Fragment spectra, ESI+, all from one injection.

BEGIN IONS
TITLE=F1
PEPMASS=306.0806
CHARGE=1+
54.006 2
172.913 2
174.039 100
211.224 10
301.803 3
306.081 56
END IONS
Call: Mass differences fit C5H8O4 to 174.039. Candidate ion formulas, none certain: C9H17NNaO9+ 0.12. tR 540 s.

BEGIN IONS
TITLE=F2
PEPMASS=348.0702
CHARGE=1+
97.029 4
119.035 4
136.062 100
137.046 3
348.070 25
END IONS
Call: Likely adenosine 5'-monophosphate, Nc1ncnc2c1ncn2C1OC(COP(=O)(O)O)C(O)C1O (C10H14N5O7P, [M+H]+). Likely class: Purine nucleotides. Estimated probability 0.77. tR 642 s.
Structure candidates for C10H14N5O7P [M+H]+, most likely first: 0.77 adenosine 5'-monophosphate, Nc1ncnc2c1ncn2C1OC(COP(=O)(O)O)C(O)C1O; 0.04 2'-Adenylic acid, Nc1ncnc2c1ncn2C1OC(CO)C(O)C1OP(=O)(O)O; 0.03 3'-AMP, Nc1ncnc2c1ncn2C1OC(CO)C(OP(=O)(O)O)C1O; 0.16 not listed
Peaks: 97.029 C5H5O2+; 348.070 C10H15N5O7P+ precursor

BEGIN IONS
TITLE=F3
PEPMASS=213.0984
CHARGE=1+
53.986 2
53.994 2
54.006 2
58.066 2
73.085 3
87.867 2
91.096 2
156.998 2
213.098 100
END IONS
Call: Composition C7H18NO4S+; not identified further. The selected precursor is its M+1 isotope peak. tR 407 s.

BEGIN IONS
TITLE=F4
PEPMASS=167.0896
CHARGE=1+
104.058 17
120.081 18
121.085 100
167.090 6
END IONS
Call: Composition C9H12NO2+; not identified further. The selected precursor is its M+1 isotope peak. tR 401 s.

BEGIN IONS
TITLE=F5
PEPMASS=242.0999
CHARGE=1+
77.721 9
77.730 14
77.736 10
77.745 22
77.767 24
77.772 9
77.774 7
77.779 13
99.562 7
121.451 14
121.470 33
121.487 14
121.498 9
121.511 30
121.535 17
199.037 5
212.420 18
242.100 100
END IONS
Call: Ion formula probably C9H17NNaO5+. A better scan would help confirm this. Some main peaks are unassigned, so the spectrum may be mixed. tR 370 s.

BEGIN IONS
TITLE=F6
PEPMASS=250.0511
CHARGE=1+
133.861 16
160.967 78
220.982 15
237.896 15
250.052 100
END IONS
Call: Reads as inorganic or metal-containing ion. Estimated probability 0.65. tR 1541 s.

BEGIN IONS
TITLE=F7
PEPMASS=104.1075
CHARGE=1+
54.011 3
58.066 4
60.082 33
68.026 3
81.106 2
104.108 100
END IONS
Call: Mass differences fit C2H6O to 58.066. Candidate ion formulas, none certain: C5H14NO+ 0.25. tR 877 s.

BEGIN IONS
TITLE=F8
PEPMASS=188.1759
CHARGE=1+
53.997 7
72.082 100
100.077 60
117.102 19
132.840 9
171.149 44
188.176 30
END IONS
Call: Tentatively N1-Acetylspermidine, CC(=O)NCCCNCCCCN (C9H21N3O, [M+H]+). Likely class: Carboximidic acids and derivatives. Estimated probability 0.51. tR 1308 s.
Structure candidates for C9H21N3O [M+H]+, most likely first: 0.51 N1-Acetylspermidine, CC(=O)NCCCNCCCCN; 0.06 N8-Acetylspermidine, CC(=O)NCCCCNCCCN; 0.43 not listed
Peaks: 53.997 C2NO+; 72.082 C4H10N+; 100.077 C5H10NO+ loss of C4H12N2; 117.102 C5H13N2O+ loss of C4H9N; 171.149 C9H19N2O+ loss of NH3; 188.176 C9H22N3O+ precursor

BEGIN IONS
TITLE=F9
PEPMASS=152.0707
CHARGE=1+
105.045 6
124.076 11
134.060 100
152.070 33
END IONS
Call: Composition C8H10NO2+; not identified further. Estimated probability 1.00. tR 306 s.
Structure candidates for C8H11NO3 [M+H-H2O]+, most likely first: 0.27 pyridoxine, Cc1ncc(CO)c(CO)c1O; 0.73 not listed
Peaks: 124.076 C7H10NO+ loss of CO; 134.060 C8H8NO+ loss of H2O; 152.070 C8H10NO2+ precursor

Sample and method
Sample origin: Homo sapiens
MS platform: Thermo Q Exactive HF hybrid Orbitrap
Run details: treatment: vehicle (PBS); material: cultured PDAC cells; chromatography: HILIC; WatersTM CSH-C18 (2.1 x100 mm, 1.7 μm)
Study: Targeting Pancreatic Cancer Metabolic Dependencies through Glutamine Antagonism (Lipidomics-human)
